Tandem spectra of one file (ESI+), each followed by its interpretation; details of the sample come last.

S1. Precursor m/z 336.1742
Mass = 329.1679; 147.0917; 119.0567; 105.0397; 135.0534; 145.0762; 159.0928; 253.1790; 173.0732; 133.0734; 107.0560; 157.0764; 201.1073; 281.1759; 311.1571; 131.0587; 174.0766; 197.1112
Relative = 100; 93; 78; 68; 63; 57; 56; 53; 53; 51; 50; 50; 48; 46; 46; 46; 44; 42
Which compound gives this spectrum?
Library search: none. No confident formula. Fragments with one fitting formula: 157.0764 C10H9N2+, 147.0917 C9H11N2+, 145.0762 C9H9N2+. It comes off at 277 s.

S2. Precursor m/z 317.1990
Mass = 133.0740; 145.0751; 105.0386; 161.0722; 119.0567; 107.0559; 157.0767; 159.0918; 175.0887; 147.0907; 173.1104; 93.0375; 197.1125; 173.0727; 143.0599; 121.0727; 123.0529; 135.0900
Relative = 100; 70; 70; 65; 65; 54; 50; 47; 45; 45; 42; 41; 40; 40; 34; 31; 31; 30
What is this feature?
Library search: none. No confident formula. Fragments with one fitting formula: 159.0918 C10H11N2+, 143.0599 C9H7N2+. It comes off at 296 s.

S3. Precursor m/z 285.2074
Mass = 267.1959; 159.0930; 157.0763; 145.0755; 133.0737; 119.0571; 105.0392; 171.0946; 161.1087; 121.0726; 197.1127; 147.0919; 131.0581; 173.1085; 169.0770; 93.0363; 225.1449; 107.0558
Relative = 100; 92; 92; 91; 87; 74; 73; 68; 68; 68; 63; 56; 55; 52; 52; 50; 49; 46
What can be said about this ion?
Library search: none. No confident formula. Precursor loses H2O to 267.1959. Fragments with one fitting formula: 157.0763 C10H9N2+, 147.0919 C9H11N2+, 145.0755 C9H9N2+. It comes off at 306 s.

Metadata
Instrument: maXis
Study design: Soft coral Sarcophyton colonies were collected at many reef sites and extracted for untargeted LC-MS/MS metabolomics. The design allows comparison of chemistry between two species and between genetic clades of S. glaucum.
Sample metadata: extract: dichloromethane-methanol (1:1); run type: standard; method: C18 reverse phase, ESI positive, maXis
Dataset: Sarcophyton coral samples from Palau
Keywords: coral
Repository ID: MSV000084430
